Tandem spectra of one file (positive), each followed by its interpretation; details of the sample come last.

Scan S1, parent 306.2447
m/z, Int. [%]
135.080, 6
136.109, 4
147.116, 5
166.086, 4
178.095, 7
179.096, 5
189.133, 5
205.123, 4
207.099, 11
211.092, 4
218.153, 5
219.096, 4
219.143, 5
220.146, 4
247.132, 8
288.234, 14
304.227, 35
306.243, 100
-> Tentative composition C19H32NO2+. It comes off at 300 s.

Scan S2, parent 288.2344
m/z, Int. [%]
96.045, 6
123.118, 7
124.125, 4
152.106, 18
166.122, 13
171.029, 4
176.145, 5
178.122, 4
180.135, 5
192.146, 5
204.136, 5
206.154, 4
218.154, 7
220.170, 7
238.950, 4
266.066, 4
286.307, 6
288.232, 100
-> Tentative composition C19H30NO+. A better scan would help confirm this. It comes off at 356 s.
Fragment ions: 96.045 C5H6NO+; 123.118 C9H15+; 152.106 C9H14NO+; 166.122 C10H16NO+; 176.145 C12H18N+; 178.122 C11H16NO+; 206.154 C13H20NO+ (loss of C6H10); 218.154 C14H20NO+ (loss of C5H10); 220.170 C14H22NO+ (loss of C5H8); 288.232 C19H30NO+ (precursor)

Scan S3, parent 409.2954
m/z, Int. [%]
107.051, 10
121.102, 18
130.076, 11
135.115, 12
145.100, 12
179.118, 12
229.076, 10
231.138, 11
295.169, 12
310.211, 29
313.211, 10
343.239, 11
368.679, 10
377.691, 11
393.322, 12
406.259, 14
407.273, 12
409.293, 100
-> Tentative composition C24H41O5+. It comes off at 373 s.

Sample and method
Source: Cyanobacteria
Mass spectrometer: maXis
Preparation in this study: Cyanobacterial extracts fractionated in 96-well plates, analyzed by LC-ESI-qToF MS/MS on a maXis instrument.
Sample: method: LC-ESI-qToF MS/MS, maXis
Data set: Cyanobacteria
Repository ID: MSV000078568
